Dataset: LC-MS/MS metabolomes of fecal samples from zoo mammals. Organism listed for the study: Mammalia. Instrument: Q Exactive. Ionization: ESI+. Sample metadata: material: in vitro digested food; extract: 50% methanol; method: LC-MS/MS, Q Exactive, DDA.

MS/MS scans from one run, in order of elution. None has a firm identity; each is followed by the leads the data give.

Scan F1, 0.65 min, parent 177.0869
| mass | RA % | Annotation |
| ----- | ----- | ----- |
| 60.0447 | 100 | C2H6NO+ |
| 74.0601 | 21 | C3H8NO+ |
| 90.0550 | 14 | C3H8NO2+ (C3H5NO2 lost) |
| 120.0655 | 7 | C4H10NO3+ (C2H3NO lost) |
| 131.0816 | 9 | C5H11N2O2+ (CH2O2 lost) |
| 159.0765 | 11 | C6H11N2O3+ (H2O lost) |
| 177.0871 | 9 | C6H13N2O4+ (precursor) |
Assignment: Tentatively H-ser-ala-oh, CC(NC(=O)C(N)CO)C(=O)O or a related isomer (C6H12N2O4, [M+H]+). (p = 0.60).
Structure candidates for C6H12N2O4 [M+H]+, most likely first: H-ser-ala-oh, CC(NC(=O)C(N)CO)C(=O)O (60%); other (40%)

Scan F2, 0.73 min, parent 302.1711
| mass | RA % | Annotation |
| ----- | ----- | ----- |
| 70.0652 | 56 | C4H8N+ |
| 72.0809 | 19 | C4H10N+ |
| 86.0964 | 10 | C5H12N+ |
| 169.1336 | 15 | C9H17N2O+ |
| 183.1126 | 6 | C9H15N2O2+ |
| 197.1284 | 7 | C10H17N2O2+ |
| 203.1025 | 100 | C8H15N2O4+ (C5H9NO lost) |
Assignment: Tentatively Val-Pro-Ser, CC(C)C(N)C(=O)N1CCCC1C(=O)NC(CO)C(=O)O or a related isomer (C13H23N3O5, [M+H]+). (p = 0.59).
Structure candidates for C13H23N3O5 [M+H]+, most likely first: Val-Pro-Ser, CC(C)C(N)C(=O)N1CCCC1C(=O)NC(CO)C(=O)O (59%); other (41%)

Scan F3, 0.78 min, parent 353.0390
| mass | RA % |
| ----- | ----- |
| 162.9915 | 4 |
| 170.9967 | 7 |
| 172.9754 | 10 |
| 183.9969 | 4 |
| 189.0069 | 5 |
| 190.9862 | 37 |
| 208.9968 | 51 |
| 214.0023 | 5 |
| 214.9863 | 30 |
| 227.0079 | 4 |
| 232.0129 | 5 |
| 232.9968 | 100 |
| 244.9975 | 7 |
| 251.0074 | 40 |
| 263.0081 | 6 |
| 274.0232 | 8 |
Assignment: Reads as metal adduct ion. (p = 0.87)

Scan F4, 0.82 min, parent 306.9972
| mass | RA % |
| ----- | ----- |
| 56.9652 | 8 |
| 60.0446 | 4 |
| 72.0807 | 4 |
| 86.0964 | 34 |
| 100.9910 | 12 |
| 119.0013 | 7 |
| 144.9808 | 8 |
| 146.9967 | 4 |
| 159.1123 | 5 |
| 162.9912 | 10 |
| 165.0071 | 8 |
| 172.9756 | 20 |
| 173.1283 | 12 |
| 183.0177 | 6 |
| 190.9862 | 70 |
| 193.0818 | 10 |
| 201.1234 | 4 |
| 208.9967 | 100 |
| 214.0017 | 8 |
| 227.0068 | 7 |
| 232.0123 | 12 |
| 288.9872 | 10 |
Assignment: Fragments with one fitting formula: 86.0964 C5H12N+. Commonly read as 86.0964 (leucine or isoleucine immonium), though other structures fit.

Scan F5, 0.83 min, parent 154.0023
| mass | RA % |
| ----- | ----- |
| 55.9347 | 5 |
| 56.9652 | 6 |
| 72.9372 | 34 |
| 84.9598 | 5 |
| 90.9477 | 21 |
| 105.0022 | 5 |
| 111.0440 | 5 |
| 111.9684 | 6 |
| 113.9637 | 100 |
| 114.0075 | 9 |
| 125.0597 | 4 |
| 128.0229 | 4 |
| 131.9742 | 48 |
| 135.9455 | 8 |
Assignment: Reads as inorganic or metal-containing ion. (p = 0.65)

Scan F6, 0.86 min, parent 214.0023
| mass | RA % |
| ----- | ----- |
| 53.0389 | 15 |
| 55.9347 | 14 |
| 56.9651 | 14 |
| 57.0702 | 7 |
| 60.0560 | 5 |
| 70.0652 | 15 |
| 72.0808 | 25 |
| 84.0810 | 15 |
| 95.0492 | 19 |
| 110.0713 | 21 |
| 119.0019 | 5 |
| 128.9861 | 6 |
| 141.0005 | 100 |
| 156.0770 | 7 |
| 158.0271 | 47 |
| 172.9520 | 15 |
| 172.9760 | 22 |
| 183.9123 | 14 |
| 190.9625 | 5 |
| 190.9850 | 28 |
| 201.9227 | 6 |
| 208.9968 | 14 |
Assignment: Fragments with one fitting formula: 53.0389 C4H5+.

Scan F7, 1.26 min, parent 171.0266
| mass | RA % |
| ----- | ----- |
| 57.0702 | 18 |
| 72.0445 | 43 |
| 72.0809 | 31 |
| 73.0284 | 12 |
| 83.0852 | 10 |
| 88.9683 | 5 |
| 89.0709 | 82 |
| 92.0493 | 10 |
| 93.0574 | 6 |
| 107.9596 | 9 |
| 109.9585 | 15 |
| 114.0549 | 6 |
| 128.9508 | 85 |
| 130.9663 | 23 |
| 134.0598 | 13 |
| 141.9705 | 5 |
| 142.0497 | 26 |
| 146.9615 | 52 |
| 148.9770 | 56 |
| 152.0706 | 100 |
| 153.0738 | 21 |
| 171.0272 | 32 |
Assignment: Fragments with one fitting formula: 73.0284 C3H5O2+.

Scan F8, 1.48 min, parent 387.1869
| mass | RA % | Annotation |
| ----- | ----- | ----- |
| 70.0652 | 6 | C4H8N+ |
| 84.0808 | 13 | C5H10N+ |
| 129.1022 | 100 | C6H13N2O+ |
| 148.0600 | 6 | C5H10NO4+ |
| 222.1237 | 18 | C11H16N3O2+ |
| 240.1342 | 42 | C11H18N3O3+ |
| 258.1447 | 7 | C11H20N3O4+ |
| 387.1893 | 9 | C16H27N4O7+ (precursor) |
Assignment: C16H27N4O7+; most likely C16H28N4O8 as [M+H-H2O]+. No structure assigned. (p = 0.84).
Structure candidates, most likely first: NCCCCC(NC(=O)C1CCC(=O)N1)C(=O)NC(CCC(=O)O)C(=O)O as [M+H]+ (in silico) (7%); PyroGlu-Glu-Lys, NCCCCC(NC(=O)C(CCC(=O)O)NC(=O)C1CCC(=O)N1)C(=O)O as [M+H]+ (4%); Glu-Lys-Glu, NCCCCC(NC(=O)C(N)CCC(=O)O)C(=O)NC(CCC(=O)O)C(=O)O as [M+H-H2O]+ (3%); other (86%)

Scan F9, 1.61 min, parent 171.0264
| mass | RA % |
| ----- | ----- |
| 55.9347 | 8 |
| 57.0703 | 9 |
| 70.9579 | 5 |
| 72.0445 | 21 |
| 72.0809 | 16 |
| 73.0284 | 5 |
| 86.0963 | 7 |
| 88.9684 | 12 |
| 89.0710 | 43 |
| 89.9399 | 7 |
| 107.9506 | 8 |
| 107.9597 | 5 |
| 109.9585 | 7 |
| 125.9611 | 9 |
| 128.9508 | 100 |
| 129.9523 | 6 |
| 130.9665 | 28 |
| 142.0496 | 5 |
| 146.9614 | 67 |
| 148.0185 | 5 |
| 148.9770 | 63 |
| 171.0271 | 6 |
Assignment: No confident match or formula.

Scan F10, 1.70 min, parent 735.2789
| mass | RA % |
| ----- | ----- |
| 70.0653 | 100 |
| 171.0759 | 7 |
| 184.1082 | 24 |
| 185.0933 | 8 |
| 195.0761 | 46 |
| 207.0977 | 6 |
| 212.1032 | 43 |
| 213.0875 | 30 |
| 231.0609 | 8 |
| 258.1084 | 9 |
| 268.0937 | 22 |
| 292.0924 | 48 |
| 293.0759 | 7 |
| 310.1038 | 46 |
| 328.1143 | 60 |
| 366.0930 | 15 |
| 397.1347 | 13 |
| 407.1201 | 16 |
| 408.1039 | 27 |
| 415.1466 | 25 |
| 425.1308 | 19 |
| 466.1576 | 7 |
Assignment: Fragments with one fitting formula: 171.0759 C7H11N2O3+, 70.0653 C4H8N+. Commonly read as 70.0653 (proline immonium), though other structures fit.

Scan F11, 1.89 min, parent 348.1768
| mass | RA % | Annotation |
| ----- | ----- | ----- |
| 60.0447 | 21 | C2H6NO+ |
| 72.0809 | 6 | C4H10N+ |
| 74.0599 | 5 | C3H8NO+ |
| 84.0445 | 14 | C4H6NO+ |
| 86.0964 | 100 | C5H12N+ |
| 88.0394 | 8 | C3H6NO2+ |
| 102.0550 | 15 | C4H8NO2+ |
| 106.0499 | 75 | C3H8NO3+ |
| 129.0658 | 11 | C5H9N2O2+ |
| 130.0500 | 16 | C5H8NO3+ |
| 141.0659 | 10 | C6H9N2O2+ |
| 147.0763 | 18 | C5H11N2O3+ |
| 173.1286 | 21 | C8H17N2O2+ |
| 187.1438 | 11 | C9H19N2O2+ |
| 197.1284 | 85 | C10H17N2O2+ |
| 201.1230 | 8 | C9H17N2O3+ |
| 215.1390 | 98 | C10H19N2O3+ |
| 216.1427 | 6 |  |
| 219.1335 | 6 | C9H19N2O4+ |
| 225.1230 | 12 | C11H17N2O3+ |
| 235.0922 | 18 | C8H15N2O6+ |
| 312.1551 | 7 | C14H22N3O5+ (2 H2O lost) |
Assignment: Tentatively Glu-Leu-Ser, CC(C)CC(NC(=O)C(N)CCC(=O)O)C(=O)NC(CO)C(=O)O or a related isomer (C14H25N3O7, [M+H]+). Likely class: Polypeptides. (p = 0.51).
Structure candidates for C14H25N3O7 [M+H]+, most likely first: Glu-Leu-Ser, CC(C)CC(NC(=O)C(N)CCC(=O)O)C(=O)NC(CO)C(=O)O (5%); Leu-Glu-Ser, CC(C)CC(N)C(=O)NC(CCC(=O)O)C(=O)NC(CO)C(=O)O (4%); Ile-Glu-Ser, CCC(C)C(N)C(=O)NC(CCC(=O)O)C(=O)NC(CO)C(=O)O (4%); other (87%)

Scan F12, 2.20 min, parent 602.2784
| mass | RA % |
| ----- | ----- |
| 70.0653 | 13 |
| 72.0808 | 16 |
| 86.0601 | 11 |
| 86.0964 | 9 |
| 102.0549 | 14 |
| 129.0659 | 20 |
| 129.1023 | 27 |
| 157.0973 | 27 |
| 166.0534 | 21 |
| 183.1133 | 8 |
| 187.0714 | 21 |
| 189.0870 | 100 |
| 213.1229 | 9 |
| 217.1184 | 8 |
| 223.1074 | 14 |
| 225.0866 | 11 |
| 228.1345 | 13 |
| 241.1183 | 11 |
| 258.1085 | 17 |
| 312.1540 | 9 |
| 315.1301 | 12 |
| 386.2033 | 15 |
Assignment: Fragments with one fitting formula: 157.0973 C7H13N2O2+, 129.1023 C6H13N2O+, 129.0659 C5H9N2O2+, 102.0549 C4H8NO2+, 86.0964 C5H12N+, 86.0601 C4H8NO+, 72.0808 C4H10N+, 70.0653 C4H8N+.

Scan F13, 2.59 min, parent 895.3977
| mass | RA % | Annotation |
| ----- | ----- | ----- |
| 70.0653 | 82 | C4H8N+ |
| 86.0601 | 15 | C4H8NO+ |
| 127.0866 | 100 | C6H11N2O+ |
| 155.0815 | 92 | C7H11N2O2+ |
| 171.0764 | 20 | C7H11N2O3+ |
| 189.0869 | 43 | C7H13N2O4+ |
| 250.1185 | 13 |  |
| 268.1296 | 32 |  |
| 286.1405 | 97 |  |
| 323.1700 | 13 | C14H27O8+ |
| 325.1500 | 18 |  |
| 343.1637 | 15 |  |
| 380.1936 | 12 |  |
| 382.2113 | 9 |  |
| 399.1692 | 9 |  |
| 456.1911 | 22 |  |
| 477.2460 | 12 |  |
| 513.2131 | 8 |  |
| 553.2439 | 28 |  |
| 571.2549 | 14 |  |
| 592.2496 | 8 |  |
| 610.2667 | 22 |  |
Assignment: Tentatively CSCCC(NC(=O)C1CCCN1C(=O)CNC(=O)C1CC(O)CN1C(=O)C1CCCN1C(=O)CN)C(=O)NCC(=O)N1CCCC1C(=O)N1CC(O)CC1C(=O)NCC(=O)O or a related isomer (C38H58N10O13S, [M+H]+). (p = 0.66).
Structure candidates for C38H58N10O13S [M+H]+, most likely first: CSCCC(NC(=O)C1CCCN1C(=O)CNC(=O)C1CC(O)CN1C(=O)C1CCCN1C(=O)CN)C(=O)NCC(=O)N1CCCC1C(=O)N1CC(O)CC1C(=O)NCC(=O)O (66%); CSCCC(NC(=O)CNC(=O)C1CCCN1C(=O)C1CC(O)CN1C(=O)CN)C(=O)N1CCCC1C(=O)NCC(=O)N1CC(O)CC1C(=O)N1CCCC1C(=O)NCC(=O)O (5%); CSCCC(NC(=O)C1CCCN1C(=O)CNC(=O)C1CC(O)CN1C(=O)C1CCCN1C(=O)CNC(=O)C1CC(O)CN1C(=O)C1CCCN1C(=O)CN)C(=O)NCC(=O)O (3%); other (26%)

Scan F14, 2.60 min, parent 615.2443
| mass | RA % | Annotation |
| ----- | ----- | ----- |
| 70.0653 | 13 | C4H8N+ |
| 74.0601 | 29 | C3H8NO+ |
| 84.0445 | 9 | C4H6NO+ |
| 86.0964 | 9 | C5H12N+ |
| 104.0528 | 13 | C4H10NS+ |
| 136.0757 | 100 | C8H10NO+ |
| 141.0659 | 10 | C6H9N2O2+ |
| 145.0608 | 13 | C5H9N2O3+ |
| 150.0584 | 59 | C5H12NO2S+ |
| 159.0765 | 38 | C6H11N2O3+ |
| 193.0970 | 14 | C10H13N2O2+ |
| 198.0872 | 18 | C8H12N3O3+ |
| 219.0797 | 20 |  |
| 221.0919 | 48 | C11H13N2O3+ |
| 228.0978 | 13 | C9H14N3O4+ |
| 237.0902 | 36 |  |
| 246.1085 | 21 | C9H16N3O5+ |
| 276.1012 | 20 |  |
| 276.1344 | 18 | C14H18N3O3+ |
| 285.1190 | 16 |  |
| 322.1394 | 9 | C15H20N3O5+ |
| 377.1481 | 9 |  |
Assignment: C25H39N6O10S+; most likely C25H38N6O10S as [M+H]+. No structure assigned. (p = 0.74)

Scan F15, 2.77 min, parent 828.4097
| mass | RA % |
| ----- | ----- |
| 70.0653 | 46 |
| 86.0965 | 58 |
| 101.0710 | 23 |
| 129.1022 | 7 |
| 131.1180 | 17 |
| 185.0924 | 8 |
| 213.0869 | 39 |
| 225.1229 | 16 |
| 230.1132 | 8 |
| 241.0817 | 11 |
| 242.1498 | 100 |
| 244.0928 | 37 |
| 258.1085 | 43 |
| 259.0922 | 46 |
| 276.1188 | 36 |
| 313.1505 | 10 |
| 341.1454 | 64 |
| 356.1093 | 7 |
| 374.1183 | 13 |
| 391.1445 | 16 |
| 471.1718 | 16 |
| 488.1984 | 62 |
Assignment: Fragments with one fitting formula: 131.1180 C6H15N2O+, 129.1022 C6H13N2O+, 101.0710 C4H9N2O+, 86.0965 C5H12N+, 70.0653 C4H8N+. Commonly read as 86.0965 (leucine or isoleucine immonium), 70.0653 (proline immonium), though other structures fit.

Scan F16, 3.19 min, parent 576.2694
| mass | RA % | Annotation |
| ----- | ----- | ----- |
| 70.0653 | 100 | C4H8N+ |
| 72.0809 | 20 | C4H10N+ |
| 86.0965 | 13 | C5H12N+ |
| 104.0531 | 5 | C4H10NS+ |
| 134.0811 | 13 | C5H12NO3+ |
| 144.0656 | 5 | C6H10NO3+ |
| 213.1235 | 8 | C10H17N2O3+ |
| 219.0799 | 8 |  |
| 231.1339 | 100 | C10H19N2O4+ |
| 247.0748 | 24 |  |
Assignment: Ion formula probably C24H42N5O9S+. (p = 0.86)

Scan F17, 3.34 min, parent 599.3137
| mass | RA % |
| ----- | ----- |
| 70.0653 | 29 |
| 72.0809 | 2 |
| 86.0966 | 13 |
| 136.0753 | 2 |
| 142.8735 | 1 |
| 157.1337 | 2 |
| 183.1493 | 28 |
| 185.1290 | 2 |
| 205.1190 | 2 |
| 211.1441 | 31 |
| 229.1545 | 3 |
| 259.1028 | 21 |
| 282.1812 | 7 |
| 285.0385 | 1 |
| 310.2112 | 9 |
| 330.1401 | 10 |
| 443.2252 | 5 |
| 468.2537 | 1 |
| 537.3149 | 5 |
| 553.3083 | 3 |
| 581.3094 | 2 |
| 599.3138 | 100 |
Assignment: Fragments with one fitting formula: 157.1337 C8H17N2O+, 136.0753 C8H10NO+, 86.0966 C5H12N+, 70.0653 C4H8N+. Commonly read as 86.0966 (leucine or isoleucine immonium), 70.0653 (proline immonium), though other structures fit.

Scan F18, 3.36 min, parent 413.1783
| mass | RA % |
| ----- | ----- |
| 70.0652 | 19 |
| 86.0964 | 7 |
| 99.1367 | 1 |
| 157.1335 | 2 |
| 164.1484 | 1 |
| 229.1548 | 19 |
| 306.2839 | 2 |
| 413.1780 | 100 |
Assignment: Fragments with one fitting formula: 157.1335 C8H17N2O+, 86.0964 C5H12N+, 70.0652 C4H8N+. Commonly read as 86.0964 (leucine or isoleucine immonium), 70.0652 (proline immonium), though other structures fit. Formula candidates: C16H25N6O7+, score 0.28.

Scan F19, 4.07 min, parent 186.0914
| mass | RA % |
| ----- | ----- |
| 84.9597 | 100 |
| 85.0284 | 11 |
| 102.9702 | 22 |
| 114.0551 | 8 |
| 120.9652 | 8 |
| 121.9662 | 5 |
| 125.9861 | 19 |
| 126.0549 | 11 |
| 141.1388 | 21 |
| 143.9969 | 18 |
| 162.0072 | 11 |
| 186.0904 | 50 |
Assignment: Ion formula probably C12H12NO+. Some main peaks are unassigned, so the spectrum may be mixed.

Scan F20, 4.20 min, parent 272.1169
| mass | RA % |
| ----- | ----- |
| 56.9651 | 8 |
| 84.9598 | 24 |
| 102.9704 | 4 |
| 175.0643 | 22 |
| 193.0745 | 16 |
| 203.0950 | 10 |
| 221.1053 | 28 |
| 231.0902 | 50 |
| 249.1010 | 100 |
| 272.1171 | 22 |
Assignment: Probably not a sample metabolite as such: calcium adduct ion, CaC11H22NO4+. (p = 0.80)

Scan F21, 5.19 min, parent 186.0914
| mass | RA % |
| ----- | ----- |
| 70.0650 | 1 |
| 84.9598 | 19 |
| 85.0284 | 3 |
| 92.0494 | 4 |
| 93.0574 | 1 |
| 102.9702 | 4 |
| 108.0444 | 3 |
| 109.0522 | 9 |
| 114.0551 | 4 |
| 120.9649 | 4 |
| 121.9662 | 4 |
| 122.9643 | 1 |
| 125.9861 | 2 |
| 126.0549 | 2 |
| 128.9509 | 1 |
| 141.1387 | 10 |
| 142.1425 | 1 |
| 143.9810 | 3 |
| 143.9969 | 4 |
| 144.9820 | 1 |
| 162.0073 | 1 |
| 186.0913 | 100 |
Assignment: Ion formula probably C12H12NO+.

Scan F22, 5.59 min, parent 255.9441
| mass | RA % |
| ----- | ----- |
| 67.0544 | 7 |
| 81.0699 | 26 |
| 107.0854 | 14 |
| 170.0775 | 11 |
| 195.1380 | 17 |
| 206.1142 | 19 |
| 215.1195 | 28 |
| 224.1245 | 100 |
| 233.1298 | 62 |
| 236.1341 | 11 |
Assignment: No confident match or formula.
